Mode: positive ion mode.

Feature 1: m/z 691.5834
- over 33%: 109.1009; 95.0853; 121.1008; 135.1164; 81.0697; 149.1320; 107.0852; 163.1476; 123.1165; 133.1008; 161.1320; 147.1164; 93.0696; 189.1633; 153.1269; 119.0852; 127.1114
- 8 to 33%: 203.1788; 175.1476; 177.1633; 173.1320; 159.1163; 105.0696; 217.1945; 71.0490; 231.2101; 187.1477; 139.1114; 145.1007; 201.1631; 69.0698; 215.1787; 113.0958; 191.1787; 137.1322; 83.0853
Tentative formulas, best first: C43H79O6+ (score 0.59, explains 100%). Top candidate: [M+H]+ of C43H78O6. Assuming C43H79O6+: fragment formulas: 231.2101 C17H27+, 217.1945 C16H25+, 215.1787 C16H23+, 203.1788 C15H23+, 201.1631 C15H21+, 191.1787 C14H23+, 189.1633 C14H21+, 187.1477 C14H19+, 177.1633 C13H21+, 175.1476 C13H19+, 173.1320 C13H17+, 163.1476 C12H19+, 161.1320 C12H17+, 159.1163 C12H15+, 153.1269 C10H17O+, 149.1320 C11H17+, 147.1164 C11H15+, 145.1007 C11H13+, 139.1114 C9H15O+, 137.1322 C10H17+, 135.1164 C10H15+, 133.1008 C10H13+, 127.1114 C8H15O+, 123.1165 C9H15+, 119.0852 C9H11+, 113.0958 C7H13O+, 109.1009 C8H13+, 107.0852 C8H11+, 105.0696 C8H9+, 95.0853 C7H11+, 93.0696 C7H9+, 83.0853 C6H11+, 81.0697 C6H9+, 71.0490 C4H7O+, 69.0698 C5H9+. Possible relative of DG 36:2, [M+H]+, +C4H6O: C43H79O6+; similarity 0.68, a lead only. tR 407 s.

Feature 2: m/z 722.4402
- over 33%: 326.2062 [C16H28N3O4+]; 72.0806 [C4H10N+]; 227.1383 [C11H19N2O3+]; 411.2587; 199.1435 [C10H19N2O2+]; 453.2693 [C22H37N4O6+]
- 8 to 33%: 241.1175 [C11H17N2O4+]; 312.1907 [C15H26N3O4+]; 86.0597 [C4H8NO+]; 354.2012; 255.1331 [C12H19N2O4+]; 637.3892 [C31H53N6O8+ (loss of C4H7NO)]; 552.3379 [C27H46N5O7+]; 368.2165 [C18H30N3O5+]; 58.0652 [C3H8N+]; 327.2093
- up to 8%: 412.2621; 454.2722; 425.2746; 228.1417; 298.2111; 623.3726; 86.0961; 213.1227; 185.1278; 200.1470; 55.0544; 524.3072; 638.3918; 313.1941; 439.2535; 383.2645; 226.1541; 553.3403
Tentative composition C35H60N7O9+. (p = 0.51). tR 406 s.

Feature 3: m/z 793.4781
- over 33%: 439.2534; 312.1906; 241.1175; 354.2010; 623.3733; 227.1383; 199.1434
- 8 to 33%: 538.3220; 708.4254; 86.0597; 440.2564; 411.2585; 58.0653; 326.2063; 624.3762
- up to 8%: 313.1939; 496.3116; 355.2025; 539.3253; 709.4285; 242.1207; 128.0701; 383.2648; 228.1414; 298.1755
By mass alone: 86.0597 C4H8NO+, 58.0653 C3H8N+. tR 411 s.

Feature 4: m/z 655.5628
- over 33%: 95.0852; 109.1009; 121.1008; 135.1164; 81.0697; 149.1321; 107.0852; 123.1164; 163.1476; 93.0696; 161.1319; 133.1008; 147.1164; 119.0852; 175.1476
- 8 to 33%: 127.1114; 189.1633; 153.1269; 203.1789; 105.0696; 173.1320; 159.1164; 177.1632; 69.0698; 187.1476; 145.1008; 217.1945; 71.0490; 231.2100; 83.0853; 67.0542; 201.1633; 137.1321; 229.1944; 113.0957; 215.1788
Tentative formulas, best first: C43H75O4+ (score 0.76, explains 100%). Top candidate: [M+H]+ of C43H74O4. Assuming C43H75O4+: fragment formulas: 231.2100 C17H27+, 229.1944 C17H25+, 217.1945 C16H25+, 215.1788 C16H23+, 203.1789 C15H23+, 201.1633 C15H21+, 189.1633 C14H21+, 187.1476 C14H19+, 177.1632 C13H21+, 175.1476 C13H19+, 173.1320 C13H17+, 163.1476 C12H19+, 161.1319 C12H17+, 159.1164 C12H15+, 153.1269 C10H17O+, 149.1321 C11H17+, 147.1164 C11H15+, 145.1008 C11H13+, 137.1321 C10H17+, 135.1164 C10H15+, 133.1008 C10H13+, 127.1114 C8H15O+, 123.1164 C9H15+, 119.0852 C9H11+, 113.0957 C7H13O+, 109.1009 C8H13+, 107.0852 C8H11+, 105.0696 C8H9+, 95.0852 C7H11+, 93.0696 C7H9+, 83.0853 C6H11+, 81.0697 C6H9+, 71.0490 C4H7O+, 69.0698 C5H9+, 67.0542 C5H7+. tR 409 s.

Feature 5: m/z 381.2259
- over 33%: 121.1008; 229.1580 [C16H21O+]; 177.1269 [C12H17O+]; 107.0853 [C8H11+]; 247.1686 [C16H23O2+]; 159.1163 [C12H15+]; 201.1633 [C15H21+]; 149.1320 [C11H17+]; 137.0958 [C9H13O+]; 135.0801 [C9H11O+]; 173.1320 [C13H17+]; 119.0852 [C9H11+]; 69.0334 [C4H5O+]
- 8 to 33%: 133.1008 [C10H13+]; 95.0853 [C7H11+]; 135.1165 [C10H15+]; 109.1009 [C8H13+]; 191.1426 [C13H19O+]; 81.0333 [C5H5O+]; 69.0698 [C5H9+]; 149.0957 [C10H13O+]; 219.1739 [C15H23O+]; 93.0697 [C7H9+]; 109.0646 [C7H9O+]; 211.1475; 163.1476 [C12H19+]; 191.1789 [C14H23+]; 111.0801 [C7H11O+]; 113.0594 [C6H9O2+]; 99.0438 [C5H7O2+]; 81.0697 [C6H9+]; 381.2259 [C21H33O6+ (precursor)]; 147.1164 [C11H15+]; 145.1008 [C11H13+]; 123.1164 [C9H15+]; 187.1113 [C13H15O+]
Likely formula C21H32O6 ([M+H]+, ion C21H33O6+). (p = 0.85). tR 405 s.

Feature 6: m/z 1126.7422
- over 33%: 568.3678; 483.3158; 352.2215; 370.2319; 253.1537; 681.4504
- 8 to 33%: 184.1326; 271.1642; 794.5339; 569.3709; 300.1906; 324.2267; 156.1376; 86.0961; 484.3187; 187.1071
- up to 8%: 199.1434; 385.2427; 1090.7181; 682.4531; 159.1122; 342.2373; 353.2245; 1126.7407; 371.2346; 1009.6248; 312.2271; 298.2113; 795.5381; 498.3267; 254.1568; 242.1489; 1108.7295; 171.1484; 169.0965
By mass alone: 159.1122 C7H15N2O2+, 156.1376 C9H18NO+, 86.0961 C5H12N+. tR 406 s.

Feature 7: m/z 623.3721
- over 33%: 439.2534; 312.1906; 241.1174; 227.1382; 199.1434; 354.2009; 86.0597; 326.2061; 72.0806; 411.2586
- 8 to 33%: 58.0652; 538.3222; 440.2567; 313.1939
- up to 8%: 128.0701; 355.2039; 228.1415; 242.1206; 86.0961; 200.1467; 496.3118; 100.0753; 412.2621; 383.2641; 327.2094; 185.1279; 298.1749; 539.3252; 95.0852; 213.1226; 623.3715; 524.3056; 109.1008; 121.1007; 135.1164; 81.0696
Possibly a dimer of the ion at 312.1906. By mass alone: 128.0701 C6H10NO2+, 86.0597 C4H8NO+, 72.0806 C4H10N+, 58.0652 C3H8N+. tR 411 s.

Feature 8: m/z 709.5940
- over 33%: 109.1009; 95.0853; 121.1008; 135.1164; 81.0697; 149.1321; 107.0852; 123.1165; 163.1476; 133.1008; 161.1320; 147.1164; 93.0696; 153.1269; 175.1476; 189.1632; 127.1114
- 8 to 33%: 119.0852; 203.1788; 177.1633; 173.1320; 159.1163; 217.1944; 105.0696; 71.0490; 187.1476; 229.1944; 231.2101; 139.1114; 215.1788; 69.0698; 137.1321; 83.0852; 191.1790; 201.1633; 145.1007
Tentative formulas, best first: C43H81O7+ (score 0.55, explains 100%). Top candidate: [M+H]+ of C43H80O7. Assuming C43H81O7+: assigned ions: 231.2101 C17H27+, 229.1944 C17H25+, 217.1944 C16H25+, 215.1788 C16H23+, 203.1788 C15H23+, 201.1633 C15H21+, 191.1790 C14H23+, 189.1632 C14H21+, 187.1476 C14H19+, 177.1633 C13H21+, 175.1476 C13H19+, 173.1320 C13H17+, 163.1476 C12H19+, 161.1320 C12H17+, 159.1163 C12H15+, 153.1269 C10H17O+, 149.1321 C11H17+, 147.1164 C11H15+, 145.1007 C11H13+, 139.1114 C9H15O+, 137.1321 C10H17+, 135.1164 C10H15+, 133.1008 C10H13+, 127.1114 C8H15O+, 123.1165 C9H15+, 119.0852 C9H11+, 109.1009 C8H13+, 107.0852 C8H11+, 105.0696 C8H9+, 95.0853 C7H11+, 93.0696 C7H9+, 83.0852 C6H11+, 81.0697 C6H9+, 71.0490 C4H7O+, 69.0698 C5H9+. tR 407 s.

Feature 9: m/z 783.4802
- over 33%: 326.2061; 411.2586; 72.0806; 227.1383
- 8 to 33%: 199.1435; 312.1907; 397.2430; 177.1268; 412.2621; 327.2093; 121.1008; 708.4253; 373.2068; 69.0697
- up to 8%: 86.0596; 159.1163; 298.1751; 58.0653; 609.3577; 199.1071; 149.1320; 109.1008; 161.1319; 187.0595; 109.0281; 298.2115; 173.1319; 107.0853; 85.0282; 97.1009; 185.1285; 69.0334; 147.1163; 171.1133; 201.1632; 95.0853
By mass alone: 161.1319 C12H17+, 159.1163 C12H15+, 149.1320 C11H17+, 109.1008 C8H13+, 86.0596 C4H8NO+, 72.0806 C4H10N+, 69.0697 C5H9+, 58.0653 C3H8N+. tR 408 s.

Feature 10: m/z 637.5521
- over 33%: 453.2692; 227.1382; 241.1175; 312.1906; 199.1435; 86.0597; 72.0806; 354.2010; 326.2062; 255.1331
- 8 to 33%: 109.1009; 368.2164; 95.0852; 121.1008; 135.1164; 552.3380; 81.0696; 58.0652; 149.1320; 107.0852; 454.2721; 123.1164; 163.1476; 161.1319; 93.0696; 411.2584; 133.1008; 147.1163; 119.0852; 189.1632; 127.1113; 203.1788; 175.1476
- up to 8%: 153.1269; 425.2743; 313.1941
By mass alone: 163.1476 C12H19+, 161.1319 C12H17+, 153.1269 C10H17O+, 149.1320 C11H17+, 147.1163 C11H15+, 135.1164 C10H15+, 133.1008 C10H13+, 127.1113 C8H15O+, 123.1164 C9H15+, 119.0852 C9H11+, 109.1009 C8H13+, 107.0852 C8H11+, 95.0852 C7H11+, 93.0696 C7H9+, 86.0597 C4H8NO+, 81.0696 C6H9+, 72.0806 C4H10N+, 58.0652 C3H8N+. tR 409 s.

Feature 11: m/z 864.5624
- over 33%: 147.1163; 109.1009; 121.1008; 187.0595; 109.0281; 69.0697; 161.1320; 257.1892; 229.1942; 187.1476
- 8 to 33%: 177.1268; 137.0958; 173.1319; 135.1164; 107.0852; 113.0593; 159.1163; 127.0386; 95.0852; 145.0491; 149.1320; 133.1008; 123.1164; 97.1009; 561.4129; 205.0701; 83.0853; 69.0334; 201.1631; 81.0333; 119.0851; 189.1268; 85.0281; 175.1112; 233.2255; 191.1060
By mass alone: 173.1319 C13H17+, 161.1320 C12H17+, 159.1163 C12H15+, 149.1320 C11H17+, 147.1163 C11H15+, 137.0958 C9H13O+, 135.1164 C10H15+, 133.1008 C10H13+, 127.0386 C6H7O3+, 123.1164 C9H15+, 119.0851 C9H11+, 113.0593 C6H9O2+, 109.1009 C8H13+, 109.0281 C6H5O2+, 107.0852 C8H11+, 97.1009 C7H13+, 95.0852 C7H11+, 85.0281 C4H5O2+, 83.0853 C6H11+, 81.0333 C5H5O+, 69.0697 C5H9+, 69.0334 C4H5O+. tR 407 s.

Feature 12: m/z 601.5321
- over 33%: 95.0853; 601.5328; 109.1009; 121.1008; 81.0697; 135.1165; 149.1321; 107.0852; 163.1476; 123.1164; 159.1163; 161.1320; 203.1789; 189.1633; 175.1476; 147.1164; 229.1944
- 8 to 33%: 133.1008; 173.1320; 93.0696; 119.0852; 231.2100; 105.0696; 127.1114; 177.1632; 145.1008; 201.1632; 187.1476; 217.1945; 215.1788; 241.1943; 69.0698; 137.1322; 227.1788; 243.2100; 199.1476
Tentative formulas, best first: C43H69O+ (score 0.87, explains 100%). Top candidate: [M+H]+ of C43H68O. Assuming C43H69O+: fragments: 243.2100 C18H27+, 241.1943 C18H25+, 231.2100 C17H27+, 229.1944 C17H25+, 227.1788 C17H23+, 217.1945 C16H25+, 215.1788 C16H23+, 203.1789 C15H23+, 201.1632 C15H21+, 199.1476 C15H19+, 189.1633 C14H21+, 187.1476 C14H19+, 177.1632 C13H21+, 175.1476 C13H19+, 173.1320 C13H17+, 163.1476 C12H19+, 161.1320 C12H17+, 159.1163 C12H15+, 149.1321 C11H17+, 147.1164 C11H15+, 145.1008 C11H13+, 137.1322 C10H17+, 135.1165 C10H15+, 133.1008 C10H13+, 127.1114 C8H15O+, 123.1164 C9H15+, 119.0852 C9H11+, 109.1009 C8H13+, 107.0852 C8H11+, 105.0696 C8H9+, 95.0853 C7H11+, 93.0696 C7H9+, 81.0697 C6H9+, 69.0698 C5H9+. tR 409 s.

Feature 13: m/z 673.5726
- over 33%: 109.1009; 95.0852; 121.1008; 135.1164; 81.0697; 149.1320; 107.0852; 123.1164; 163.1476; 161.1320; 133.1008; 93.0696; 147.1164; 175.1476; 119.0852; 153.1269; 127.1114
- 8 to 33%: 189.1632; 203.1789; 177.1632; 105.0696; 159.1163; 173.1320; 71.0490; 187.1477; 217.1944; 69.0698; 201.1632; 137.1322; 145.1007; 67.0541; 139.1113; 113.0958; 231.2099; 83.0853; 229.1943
By mass alone: 173.1320 C13H17+, 163.1476 C12H19+, 161.1320 C12H17+, 159.1163 C12H15+, 153.1269 C10H17O+, 149.1320 C11H17+, 147.1164 C11H15+, 145.1007 C11H13+, 139.1113 C9H15O+, 137.1322 C10H17+, 135.1164 C10H15+, 133.1008 C10H13+, 127.1114 C8H15O+, 123.1164 C9H15+, 119.0852 C9H11+, 113.0958 C7H13O+, 109.1009 C8H13+, 107.0852 C8H11+, 105.0696 C8H9+, 95.0852 C7H11+, 93.0696 C7H9+, 83.0853 C6H11+, 81.0697 C6H9+, 71.0490 C4H7O+, 69.0698 C5H9+, 67.0541 C5H7+. Tentative formulas, best first: C43H77O5+ (score 0.49, explains 100%). tR 408 s.

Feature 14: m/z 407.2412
- over 33%: 141.0179 [C6H5O4+]; 95.0853 [C7H11+]; 69.0698 [C5H9+]; 81.0697 [C6H9+]; 109.1009 [C8H13+]; 55.0180 [C3H3O+]; 97.1009 [C7H13+]; 95.0125 [C5H3O2+]; 139.1114 [C9H15O+]
- 8 to 33%: 85.0282 [C4H5O2+]; 83.0853 [C6H11+]; 161.1320 [C12H17+]; 69.0334 [C4H5O+]; 57.0700 [C4H9+]; 123.1165 [C9H15+]; 137.1322 [C10H17+]; 121.1009; 81.0333 [C5H5O+]; 151.1114 [C10H15O+]; 135.1164 [C10H15+]; 119.0853 [C9H11+]; 93.0697 [C7H9+]; 113.0230 [C5H5O3+]; 249.2206 [C17H29O+]; 55.0544 [C4H7+]; 67.0542 [C5H7+]; 133.1009 [C10H13+]; 107.0852 [C8H11+]; 159.1163 [C12H15+]; 149.1321 [C11H17+]; 71.0854 [C5H11+]; 308.2936; 111.1165 [C8H15+]; 137.0958 [C9H13O+]; 105.0696 [C8H9+]; 57.0337 [C3H5O+]
Tentative composition C23H35O6+. This ion alone may not settle the call. (p = 0.77). tR 410 s.

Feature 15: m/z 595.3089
- over 33%: 85.0282 [C4H5O2+]; 121.1008; 147.1164 [C11H15+]; 177.1269 [C12H17O+]; 149.1321 [C11H17+]; 107.0852 [C8H11+]; 187.0596 [C8H11O5+]; 69.0334 [C4H5O+]; 81.0333 [C5H5O+]; 159.1164 [C12H15+]; 127.0386 [C6H7O3+]; 109.1009 [C8H13+]
- 8 to 33%: 161.1320 [C12H17+]; 99.0438 [C5H7O2+]; 109.0281 [C6H5O2+]; 145.0492 [C6H9O4+]; 135.0801 [C9H11O+]; 173.1320 [C13H17+]; 119.0852 [C9H11+]; 257.1893 [C18H25O+]; 133.1008 [C10H13+]; 69.0698 [C5H9+]; 187.1475 [C14H19+]; 135.1165 [C10H15+]; 229.1944 [C17H25+]; 149.0957 [C10H13O+]; 137.0958 [C9H13O+]; 109.0645 [C7H9O+]; 145.1007 [C11H13+]; 97.0282 [C5H5O2+]; 93.0696 [C7H9+]; 95.0853 [C7H11+]; 113.0594 [C6H9O2+]; 189.1270 [C13H17O+]; 81.0696 [C6H9+]; 123.0801 [C8H11O+]
Tentative composition C31H47O11+. (p = 0.79). tR 406 s.

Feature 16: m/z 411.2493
- over 33%: 155.0099 [C3H8O5P+]; 326.2063; 214.1068; 313.2731 [C19H37O3+ (loss of H3PO4)]; 69.0698 [C5H9+]; 72.0806; 95.0853 [C7H11+]; 57.0700 [C4H9+]
- 8 to 33%: 109.1009 [C8H13+]; 182.1171; 227.1386; 71.0854 [C5H11+]; 199.1437; 83.0853 [C6H11+]; 81.0697 [C6H9+]; 147.1164 [C11H15+]; 98.9839 [H4O4P+]; 121.1008; 85.1009 [C6H13+]; 107.0853 [C8H11+]; 394.2744; 148.1197; 123.1165 [C9H15+]; 119.0852 [C9H11+]; 239.2362 [C16H31O+]; 97.1010 [C7H13+]; 67.0542 [C5H7+]; 161.1319 [C12H17+]; 133.1009 [C10H13+]; 149.1321 [C11H17+]; 393.3135; 93.0696 [C7H9+]; 159.1168 [C12H15+]; 213.1636 [C16H21+]; 55.0544 [C4H7+]; 135.1165 [C10H15+]
Tentatively the lipid LPA 16:0 (C19H39O7P, [M+H]+). (p = 0.57). tR 412 s.

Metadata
Organism: Alternaria
Instrument: Q Exactive
Method: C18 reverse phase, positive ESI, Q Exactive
Extract: ethyl acetate
Time: 3 weeks
Material: fungal culture extract
Title: Chemical and Genetic Fungal Diversity
Keywords: LCMS, ALTERNARIA
Accession: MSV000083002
